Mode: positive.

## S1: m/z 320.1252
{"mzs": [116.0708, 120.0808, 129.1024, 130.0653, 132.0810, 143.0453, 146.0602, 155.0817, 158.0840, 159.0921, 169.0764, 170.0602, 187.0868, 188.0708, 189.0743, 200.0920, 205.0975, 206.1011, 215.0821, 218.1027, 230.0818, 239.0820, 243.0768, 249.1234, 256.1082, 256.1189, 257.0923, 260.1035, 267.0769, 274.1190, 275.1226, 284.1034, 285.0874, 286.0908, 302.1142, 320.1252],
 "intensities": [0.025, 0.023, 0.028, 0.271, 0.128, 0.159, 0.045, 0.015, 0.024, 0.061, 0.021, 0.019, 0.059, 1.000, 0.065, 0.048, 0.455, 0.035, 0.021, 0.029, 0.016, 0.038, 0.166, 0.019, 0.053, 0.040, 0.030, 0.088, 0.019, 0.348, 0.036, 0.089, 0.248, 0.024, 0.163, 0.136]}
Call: [M+H]+ of C15H17N3O5; a weak lead is aspartyltryptophan, NC(CC(=O)O)C(=O)NC(Cc1c[nH]c2ccccc12)C(=O)O or something close to it. Class: Carboxylic acids and derivatives. Confidence 0.56. tR 1.9 min.
Possible structures for C15H17N3O5 [M+H]+ (probability): 56% aspartyltryptophan, NC(CC(=O)O)C(=O)NC(Cc1c[nH]c2ccccc12)C(=O)O | 4% NC(CC(=O)NC(Cc1c[nH]c2ccccc12)C(=O)O)C(=O)O | 40% other
Peak formulas, by exact mass: m/z 320.1252 precursor | m/z 302.1142 C15H16N3O4+ (loss of H2O) | m/z 285.0874 C15H13N2O4+ (loss of H2O + NH3) | m/z 284.1034 C15H14N3O3+ (loss of 2 H2O) | m/z 274.1190 C14H16N3O3+ (loss of CH2O2) | m/z 260.1035 C13H14N3O3+ (loss of C2H4O2) | m/z 256.1082 C14H14N3O2+ (loss of CH2O2 + H2O) | m/z 243.0768 C13H11N2O3+ (loss of C2H7NO2) | m/z 205.0975 C11H13N2O2+ (loss of C4H5NO3) | m/z 200.0920 C9H14NO4+ (loss of C6H4N2O) | m/z 188.0708 C11H10NO2+ (loss of C4H8N2O3) | m/z 187.0868 C11H11N2O+ (loss of C4H7NO4) | m/z 159.0921 C10H11N2+ (loss of C5H7NO5) | m/z 146.0602 C9H8NO+ (loss of C6H10N2O4) | m/z 143.0453 C5H7N2O3+ (loss of C10H11NO2) | m/z 132.0810 C9H10N+ (loss of C6H8N2O5) | m/z 130.0653 C9H8N+ (loss of C6H10N2O5)

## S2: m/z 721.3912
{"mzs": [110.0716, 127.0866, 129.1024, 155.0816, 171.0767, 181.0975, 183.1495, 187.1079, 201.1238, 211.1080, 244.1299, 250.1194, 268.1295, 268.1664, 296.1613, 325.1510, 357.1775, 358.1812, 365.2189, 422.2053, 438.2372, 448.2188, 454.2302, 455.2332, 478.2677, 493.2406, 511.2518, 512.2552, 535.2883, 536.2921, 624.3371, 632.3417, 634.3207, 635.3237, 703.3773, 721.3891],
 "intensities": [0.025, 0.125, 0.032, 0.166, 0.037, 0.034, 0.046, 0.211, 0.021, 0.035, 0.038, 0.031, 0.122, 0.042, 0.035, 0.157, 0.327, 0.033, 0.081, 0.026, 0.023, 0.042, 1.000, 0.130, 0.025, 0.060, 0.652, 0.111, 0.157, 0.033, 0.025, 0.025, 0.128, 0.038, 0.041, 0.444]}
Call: Small ions: 155.0816 C7H11N2O2+, 127.0866 C6H11N2O+. tR 2.0 min.

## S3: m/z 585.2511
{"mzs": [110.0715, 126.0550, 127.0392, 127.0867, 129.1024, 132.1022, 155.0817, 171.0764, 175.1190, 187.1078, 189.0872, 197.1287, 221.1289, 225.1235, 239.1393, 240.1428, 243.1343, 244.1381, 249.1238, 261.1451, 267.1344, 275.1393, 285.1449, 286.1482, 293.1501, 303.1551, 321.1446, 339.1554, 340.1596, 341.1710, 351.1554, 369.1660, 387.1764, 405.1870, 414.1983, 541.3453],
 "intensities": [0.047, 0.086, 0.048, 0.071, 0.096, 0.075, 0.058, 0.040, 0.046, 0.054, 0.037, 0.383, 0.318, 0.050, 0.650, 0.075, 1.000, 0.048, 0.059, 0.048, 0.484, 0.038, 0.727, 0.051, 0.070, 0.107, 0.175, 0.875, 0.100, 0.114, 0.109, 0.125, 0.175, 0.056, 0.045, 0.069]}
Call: Small ions: 155.0817 C7H11N2O2+, 132.1022 C6H14NO2+, 129.1024 C6H13N2O+, 127.0867 C6H11N2O+, 126.0550 C6H8NO2+. Candidate ion formulas, none certain: C24H37N6O11+ 0.08. tR 1.7 min.

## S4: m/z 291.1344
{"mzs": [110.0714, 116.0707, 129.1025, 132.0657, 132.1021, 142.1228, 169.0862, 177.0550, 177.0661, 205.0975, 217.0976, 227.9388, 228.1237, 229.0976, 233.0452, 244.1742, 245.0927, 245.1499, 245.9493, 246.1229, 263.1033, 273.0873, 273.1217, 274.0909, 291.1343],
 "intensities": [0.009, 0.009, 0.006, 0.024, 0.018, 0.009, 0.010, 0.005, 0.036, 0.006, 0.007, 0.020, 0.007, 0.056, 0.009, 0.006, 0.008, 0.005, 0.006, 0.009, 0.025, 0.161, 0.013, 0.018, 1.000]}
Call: Best ion formula, uncertain: C15H19N2O4+. tR 2.0 min.

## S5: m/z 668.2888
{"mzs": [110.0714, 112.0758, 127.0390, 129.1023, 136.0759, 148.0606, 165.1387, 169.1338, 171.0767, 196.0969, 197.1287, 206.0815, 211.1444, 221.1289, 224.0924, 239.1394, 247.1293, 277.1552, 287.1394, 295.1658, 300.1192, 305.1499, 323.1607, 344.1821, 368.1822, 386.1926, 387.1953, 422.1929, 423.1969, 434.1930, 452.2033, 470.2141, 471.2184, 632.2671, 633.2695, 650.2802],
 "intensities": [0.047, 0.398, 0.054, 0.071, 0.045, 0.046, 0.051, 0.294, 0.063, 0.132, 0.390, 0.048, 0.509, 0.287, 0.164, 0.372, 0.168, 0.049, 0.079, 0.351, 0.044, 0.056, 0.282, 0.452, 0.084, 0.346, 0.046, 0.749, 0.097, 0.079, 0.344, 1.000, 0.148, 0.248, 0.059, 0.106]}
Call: Precursor loses H2O to 650.2802, 2 H2O to 632.2671, C12H20O10 to 344.1821. Small ions: 171.0767 C7H11N2O3+, 169.1338 C9H17N2O+, 165.1387 C10H17N2+, 129.1023 C6H13N2O+, 127.0390 C6H7O3+, 112.0758 C6H10NO+. Candidate ion formulas, none certain: C27H46N3O16+ 0.15. tR 1.9 min.

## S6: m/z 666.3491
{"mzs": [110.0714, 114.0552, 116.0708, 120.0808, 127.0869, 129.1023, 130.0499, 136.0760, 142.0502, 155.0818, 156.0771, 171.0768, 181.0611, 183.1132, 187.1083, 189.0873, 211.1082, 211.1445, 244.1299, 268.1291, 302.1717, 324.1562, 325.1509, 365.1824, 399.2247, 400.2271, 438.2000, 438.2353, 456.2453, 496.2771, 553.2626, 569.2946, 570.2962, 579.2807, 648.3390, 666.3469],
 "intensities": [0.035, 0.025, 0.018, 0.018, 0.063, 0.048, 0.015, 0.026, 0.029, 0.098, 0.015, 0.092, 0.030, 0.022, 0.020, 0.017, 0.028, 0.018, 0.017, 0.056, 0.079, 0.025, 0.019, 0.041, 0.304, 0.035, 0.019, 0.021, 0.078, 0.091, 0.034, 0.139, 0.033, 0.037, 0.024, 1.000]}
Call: Small ions: 171.0768 C7H11N2O3+, 155.0818 C7H11N2O2+, 142.0502 C6H8NO3+, 136.0760 C8H10NO+, 129.1023 C6H13N2O+, 127.0869 C6H11N2O+, 116.0708 C5H10NO2+, 114.0552 C5H8NO2+, 110.0714 C5H8N3+. tR 2.3 min.

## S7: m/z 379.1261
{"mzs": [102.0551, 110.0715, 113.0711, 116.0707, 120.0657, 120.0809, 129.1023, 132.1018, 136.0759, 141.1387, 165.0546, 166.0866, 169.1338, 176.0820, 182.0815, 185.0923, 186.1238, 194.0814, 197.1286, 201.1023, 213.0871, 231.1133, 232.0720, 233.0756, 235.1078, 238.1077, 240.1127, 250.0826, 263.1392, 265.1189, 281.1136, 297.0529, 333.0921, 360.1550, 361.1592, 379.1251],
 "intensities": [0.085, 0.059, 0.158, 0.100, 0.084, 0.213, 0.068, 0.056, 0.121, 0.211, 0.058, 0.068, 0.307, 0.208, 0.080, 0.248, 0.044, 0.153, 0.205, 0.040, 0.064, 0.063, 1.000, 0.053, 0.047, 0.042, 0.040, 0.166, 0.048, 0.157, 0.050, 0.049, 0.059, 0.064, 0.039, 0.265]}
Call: Precursor loses C5H7NO3 to 250.0826. Small ions: 169.1338 C9H17N2O+, 141.1387 C8H17N2+, 136.0759 C8H10NO+, 132.1018 C6H14NO2+, 129.1023 C6H13N2O+, 116.0707 C5H10NO2+, 113.0711 C5H9N2O+, 110.0715 C5H8N3+, 102.0551 C4H8NO2+. tR 2.3 min.

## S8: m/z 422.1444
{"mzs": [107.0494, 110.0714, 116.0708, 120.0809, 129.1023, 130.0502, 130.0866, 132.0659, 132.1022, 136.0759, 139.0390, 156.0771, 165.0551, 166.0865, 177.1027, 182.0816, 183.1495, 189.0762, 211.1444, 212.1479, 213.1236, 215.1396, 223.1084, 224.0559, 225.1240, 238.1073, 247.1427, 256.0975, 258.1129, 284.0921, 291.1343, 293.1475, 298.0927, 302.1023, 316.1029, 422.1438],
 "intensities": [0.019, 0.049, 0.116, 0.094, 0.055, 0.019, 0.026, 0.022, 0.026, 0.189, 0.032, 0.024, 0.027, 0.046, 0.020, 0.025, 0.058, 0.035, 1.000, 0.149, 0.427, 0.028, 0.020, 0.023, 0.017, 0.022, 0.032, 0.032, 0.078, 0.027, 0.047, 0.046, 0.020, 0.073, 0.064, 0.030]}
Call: Best ion formula, uncertain: C20H24NO9+. Another ion of the same compound would help confirm this. Some main peaks are unassigned, so the spectrum may be mixed. tR 2.3 min.

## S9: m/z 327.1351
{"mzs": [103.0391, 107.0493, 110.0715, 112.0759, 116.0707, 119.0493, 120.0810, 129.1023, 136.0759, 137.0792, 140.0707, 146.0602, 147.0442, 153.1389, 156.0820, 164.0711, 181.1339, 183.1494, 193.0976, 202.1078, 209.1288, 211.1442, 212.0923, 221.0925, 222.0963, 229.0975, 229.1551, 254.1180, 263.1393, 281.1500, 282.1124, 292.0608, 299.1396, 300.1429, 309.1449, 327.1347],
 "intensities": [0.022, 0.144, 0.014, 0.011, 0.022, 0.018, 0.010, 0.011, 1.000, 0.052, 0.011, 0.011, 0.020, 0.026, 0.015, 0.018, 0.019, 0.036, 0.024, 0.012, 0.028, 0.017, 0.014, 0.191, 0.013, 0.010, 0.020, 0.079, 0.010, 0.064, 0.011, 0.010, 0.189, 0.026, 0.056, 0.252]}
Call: [M+H]+ of C18H18N2O4; a weak lead is O=C1NC(Cc2ccc(O)cc2)C(=O)NC1Cc1ccc(O)cc1 or something close to it. Confidence 0.67. tR 1.8 min.
Possible structures for C18H18N2O4 [M+H]+ (probability): 67% O=C1NC(Cc2ccc(O)cc2)C(=O)NC1Cc1ccc(O)cc1 | 33% other
Peak formulas, by exact mass: m/z 327.1347 precursor | m/z 299.1396 C17H19N2O3+ (loss of CO) | m/z 254.1180 C16H16NO2+ (loss of C2H3NO2) | m/z 221.0925 C11H13N2O3+ (loss of C7H6O) | m/z 136.0759 C8H10NO+ (loss of C10H9NO3) | m/z 107.0493 C7H7O+

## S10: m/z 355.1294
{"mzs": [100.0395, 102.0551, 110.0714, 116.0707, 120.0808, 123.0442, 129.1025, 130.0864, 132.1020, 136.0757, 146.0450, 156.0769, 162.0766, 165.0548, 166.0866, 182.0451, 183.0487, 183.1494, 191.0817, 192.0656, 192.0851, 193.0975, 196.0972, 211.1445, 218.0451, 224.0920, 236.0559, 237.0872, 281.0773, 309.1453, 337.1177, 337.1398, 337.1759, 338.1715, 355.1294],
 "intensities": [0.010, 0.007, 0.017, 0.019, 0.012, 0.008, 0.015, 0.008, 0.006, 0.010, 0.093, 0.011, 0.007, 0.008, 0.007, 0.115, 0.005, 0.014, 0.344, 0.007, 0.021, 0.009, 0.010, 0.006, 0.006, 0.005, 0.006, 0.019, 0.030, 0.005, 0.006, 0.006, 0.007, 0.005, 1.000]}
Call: Best ion formula, uncertain: C14H24N2NaO5S+. Another ion of the same compound would help confirm this. Confidence 0.52. tR 1.7 min.
Peak formulas, by exact mass: m/z 355.1294 precursor | m/z 237.0872 C11H13N2O4+ (loss of C3H11NaOS) | m/z 191.0817 C10H11N2O2+ (loss of C4H13NaO3S) | m/z 183.1494 C10H19N2O+ (loss of C4H5NaO4S) | m/z 182.0451 C8H8NO4+ (loss of C6H16NNaOS) | m/z 146.0450 C5H8NO4+ | m/z 129.1025 C6H13N2O+ | m/z 116.0707 C5H10NO2+

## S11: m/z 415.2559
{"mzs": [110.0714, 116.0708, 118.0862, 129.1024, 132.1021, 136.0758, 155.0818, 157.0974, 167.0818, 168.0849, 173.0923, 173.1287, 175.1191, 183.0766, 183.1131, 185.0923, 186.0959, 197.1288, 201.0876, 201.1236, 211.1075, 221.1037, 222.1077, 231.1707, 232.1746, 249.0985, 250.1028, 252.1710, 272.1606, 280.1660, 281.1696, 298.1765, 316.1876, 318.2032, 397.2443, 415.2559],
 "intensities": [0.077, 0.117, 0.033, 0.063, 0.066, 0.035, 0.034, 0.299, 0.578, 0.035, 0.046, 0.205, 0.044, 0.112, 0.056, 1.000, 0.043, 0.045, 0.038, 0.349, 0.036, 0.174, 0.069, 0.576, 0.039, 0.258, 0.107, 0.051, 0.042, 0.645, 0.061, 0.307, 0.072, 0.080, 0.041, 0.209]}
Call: Likely formula C19H34N4O6 ([M+H]+, ion C19H35N4O6+). This scan alone may not settle the call. Confidence 0.86. tR 2.0 min.
Peak formulas, by exact mass: m/z 415.2559 precursor | m/z 397.2443 C19H33N4O5+ (loss of H2O) | m/z 318.2032 C14H28N3O5+ (loss of C5H7NO) | m/z 316.1876 C14H26N3O5+ (loss of C5H9NO) | m/z 298.1765 C14H24N3O4+ (loss of C5H11NO2) | m/z 280.1660 C14H22N3O3+ (loss of C5H13NO3) | m/z 272.1606 C12H22N3O4+ (loss of C7H13NO2) | m/z 252.1710 C13H22N3O2+ (loss of C6H13NO4) | m/z 231.1707 C11H23N2O3+ (loss of C8H12N2O3) | m/z 221.1037 C10H13N4O2+ (loss of C9H22O4) | m/z 201.1236 C9H17N2O3+ | m/z 197.1288 C10H17N2O2+ | m/z 185.0923 C8H13N2O3+ | m/z 183.1131 C9H15N2O2+ | m/z 183.0766 C8H11N2O3+ | m/z 175.1191 C6H15N4O2+ | m/z 173.1287 C8H17N2O2+ | m/z 173.0923 C7H13N2O3+ | m/z 167.0818 C8H11N2O2+ | m/z 157.0974 C7H13N2O2+ | m/z 132.1021 C6H14NO2+ | m/z 129.1024 C6H13N2O+ | m/z 116.0708 C5H10NO2+ | m/z 110.0714 C5H8N3+

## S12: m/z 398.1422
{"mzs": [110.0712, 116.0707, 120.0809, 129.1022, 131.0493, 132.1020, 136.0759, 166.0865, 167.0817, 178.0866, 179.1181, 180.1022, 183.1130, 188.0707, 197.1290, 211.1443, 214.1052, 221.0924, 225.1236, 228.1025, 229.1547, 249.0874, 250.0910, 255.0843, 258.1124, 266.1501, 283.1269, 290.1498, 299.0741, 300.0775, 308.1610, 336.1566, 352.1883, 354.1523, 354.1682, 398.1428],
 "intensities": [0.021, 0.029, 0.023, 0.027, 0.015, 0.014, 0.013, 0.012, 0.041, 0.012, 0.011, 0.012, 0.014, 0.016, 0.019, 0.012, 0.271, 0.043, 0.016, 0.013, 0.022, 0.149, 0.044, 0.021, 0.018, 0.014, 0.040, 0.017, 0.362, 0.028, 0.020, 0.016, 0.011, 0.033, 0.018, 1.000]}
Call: Best ion formula, uncertain: C16H25NNaO9+. This scan alone may not settle the call. Confidence 0.70. tR 2.3 min.
Peak formulas, by exact mass: m/z 398.1428 precursor | m/z 354.1523 C15H25NNaO7+ (loss of CO2) | m/z 299.0741 C11H16NaO8+ (loss of C5H9NO) | m/z 258.1124 C15H16NO3+ (loss of CH9NaO6) | m/z 255.0843 C10H16NaO6+ (loss of C6H9NO3) | m/z 214.1052 C8H17NNaO4+ (loss of C8H8O5) | m/z 188.0707 C11H10NO2+ | m/z 131.0493 C9H7O+ | m/z 116.0707 C5H10NO2+

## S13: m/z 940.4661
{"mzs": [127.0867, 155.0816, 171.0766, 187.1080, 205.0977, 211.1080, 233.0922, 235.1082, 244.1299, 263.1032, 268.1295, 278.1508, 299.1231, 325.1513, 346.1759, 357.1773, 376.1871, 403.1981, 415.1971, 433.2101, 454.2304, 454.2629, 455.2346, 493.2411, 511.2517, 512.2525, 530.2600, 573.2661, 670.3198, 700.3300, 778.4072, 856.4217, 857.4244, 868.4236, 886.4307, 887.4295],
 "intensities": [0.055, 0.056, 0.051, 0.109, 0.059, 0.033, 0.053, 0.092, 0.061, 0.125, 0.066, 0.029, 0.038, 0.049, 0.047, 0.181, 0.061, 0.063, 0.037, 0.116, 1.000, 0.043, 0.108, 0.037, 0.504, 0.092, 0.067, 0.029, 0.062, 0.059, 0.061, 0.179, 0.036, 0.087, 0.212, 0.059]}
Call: Small ions: 171.0766 C7H11N2O3+, 155.0816 C7H11N2O2+, 127.0867 C6H11N2O+. tR 2.1 min.

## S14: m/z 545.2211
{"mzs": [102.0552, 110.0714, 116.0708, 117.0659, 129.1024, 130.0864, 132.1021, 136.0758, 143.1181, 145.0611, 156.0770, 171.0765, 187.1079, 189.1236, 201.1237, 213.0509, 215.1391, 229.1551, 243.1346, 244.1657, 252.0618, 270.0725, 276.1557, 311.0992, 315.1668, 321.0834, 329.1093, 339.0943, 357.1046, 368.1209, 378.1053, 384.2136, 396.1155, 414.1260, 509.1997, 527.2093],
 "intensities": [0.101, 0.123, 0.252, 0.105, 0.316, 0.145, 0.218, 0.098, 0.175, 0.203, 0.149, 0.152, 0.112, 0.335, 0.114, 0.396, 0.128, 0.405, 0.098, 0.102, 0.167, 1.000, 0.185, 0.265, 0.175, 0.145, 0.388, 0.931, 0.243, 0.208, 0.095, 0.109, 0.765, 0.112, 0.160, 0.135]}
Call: Likely formula C21H32N6O11 ([M+H]+, ion C21H33N6O11+). Confidence 0.81. tR 1.8 min.
Peak formulas, by exact mass: m/z 527.2093 C21H31N6O10+ (loss of H2O) | m/z 509.1997 C21H29N6O9+ (loss of 2 H2O) | m/z 414.1260 C15H20N5O9+ (loss of C6H13NO2) | m/z 396.1155 C15H18N5O8+ (loss of C6H15NO3) | m/z 384.2136 C18H30N3O6+ (loss of C3H3N3O5) | m/z 368.1209 C14H18N5O7+ (loss of C7H15NO4) | m/z 357.1046 C13H17N4O8+ (loss of C8H16N2O3) | m/z 339.0943 C13H15N4O7+ | m/z 321.0834 C13H13N4O6+ | m/z 315.1668 C13H23N4O5+ | m/z 311.0992 C12H15N4O6+ | m/z 276.1557 C11H22N3O5+ | m/z 270.0725 C10H12N3O6+ | m/z 252.0618 C10H10N3O5+ | m/z 244.1657 C11H22N3O3+ | m/z 229.1551 C11H21N2O3+ | m/z 215.1391 C10H19N2O3+ | m/z 213.0509 C8H9N2O5+ | m/z 201.1237 C9H17N2O3+ | m/z 189.1236 C8H17N2O3+ | m/z 187.1079 C8H15N2O3+ | m/z 171.0765 C7H11N2O3+ | m/z 156.0770 C6H10N3O2+ | m/z 145.0611 C5H9N2O3+ | m/z 143.1181 C7H15N2O+ | m/z 136.0758 C8H10NO+ | m/z 132.1021 C6H14NO2+ | m/z 130.0864 C6H12NO2+ | m/z 129.1024 C6H13N2O+ | m/z 117.0659 C4H9N2O2+ | m/z 116.0708 C5H10NO2+ | m/z 110.0714 C5H8N3+ | m/z 102.0552 C4H8NO2+

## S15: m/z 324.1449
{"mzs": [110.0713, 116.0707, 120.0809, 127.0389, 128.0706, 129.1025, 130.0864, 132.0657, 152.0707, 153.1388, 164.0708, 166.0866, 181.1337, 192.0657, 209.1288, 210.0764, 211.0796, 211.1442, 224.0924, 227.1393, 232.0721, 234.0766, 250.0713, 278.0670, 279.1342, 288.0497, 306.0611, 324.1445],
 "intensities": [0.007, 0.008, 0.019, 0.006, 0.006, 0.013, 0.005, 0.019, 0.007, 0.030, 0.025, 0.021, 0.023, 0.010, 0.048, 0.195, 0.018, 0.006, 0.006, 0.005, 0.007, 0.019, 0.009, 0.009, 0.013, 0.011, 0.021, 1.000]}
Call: Best ion formula, uncertain: C16H22NO6+. Another ion of the same compound would help confirm this. Confidence 0.52. tR 1.7 min.
Peak formulas, by exact mass: m/z 324.1445 precursor | m/z 250.0713 C12H12NO5+ (loss of C4H10O) | m/z 234.0766 C12H12NO4+ (loss of C4H10O2) | m/z 210.0764 C10H12NO4+ (loss of C6H10O2) | m/z 192.0657 C10H10NO3+ (loss of C6H12O3) | m/z 166.0866 C9H12NO2+ (loss of C7H10O4) | m/z 164.0708 C9H10NO2+ (loss of C7H12O4) | m/z 132.0657 C5H10NO3+ (loss of C11H12O3)

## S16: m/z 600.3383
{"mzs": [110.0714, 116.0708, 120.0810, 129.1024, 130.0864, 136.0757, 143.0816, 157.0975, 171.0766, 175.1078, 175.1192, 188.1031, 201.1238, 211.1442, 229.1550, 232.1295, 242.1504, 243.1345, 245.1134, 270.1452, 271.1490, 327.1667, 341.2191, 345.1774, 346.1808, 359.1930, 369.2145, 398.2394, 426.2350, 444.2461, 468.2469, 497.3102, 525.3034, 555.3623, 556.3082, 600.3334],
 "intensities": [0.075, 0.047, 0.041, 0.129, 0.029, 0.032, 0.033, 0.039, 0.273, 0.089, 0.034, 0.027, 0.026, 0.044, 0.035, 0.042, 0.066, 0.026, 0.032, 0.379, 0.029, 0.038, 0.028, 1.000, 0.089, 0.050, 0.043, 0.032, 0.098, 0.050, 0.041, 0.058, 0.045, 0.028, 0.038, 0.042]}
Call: Likely formula C26H45N7O9 ([M+H]+, ion C26H46N7O9+). Confidence 0.79. tR 2.3 min.
Peak formulas, by exact mass: m/z 600.3334 precursor | m/z 525.3034 C24H41N6O7+ (loss of C2H5NO2) | m/z 468.2469 C21H34N5O7+ (loss of C5H12N2O2) | m/z 444.2461 C19H34N5O7+ (loss of C7H12N2O2) | m/z 426.2350 C19H32N5O6+ (loss of C7H14N2O3) | m/z 369.2145 C17H29N4O5+ | m/z 359.1930 C15H27N4O6+ | m/z 345.1774 C14H25N4O6+ | m/z 270.1452 C12H20N3O4+ | m/z 242.1504 C11H20N3O3+ | m/z 232.1295 C9H18N3O4+ | m/z 211.1442 C11H19N2O2+ | m/z 175.1078 C7H15N2O3+ | m/z 171.0766 C7H11N2O3+ | m/z 129.1024 C6H13N2O+ | m/z 116.0708 C5H10NO2+ | m/z 110.0714 C5H8N3+

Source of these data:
Organism or sample type: Streptomyces sp. OK210
Mass spectrometer: Q Exactive
Study design: Bacterial isolates from Populus trees were each grown in R2A medium, and their culture supernatants were profiled by LC-MS/MS. The study surveys the metabolite output of 153 isolates, with culture medium blanks as controls.
Method: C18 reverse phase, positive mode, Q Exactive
Medium: R2A
Extract: methanol-water (1:1)
Material: culture supernatant
Strain: Streptomyces sp. OK210
Title: Populus trees 153 microbial isolates
Tags: Populus tree, Plant-microbiome
Repository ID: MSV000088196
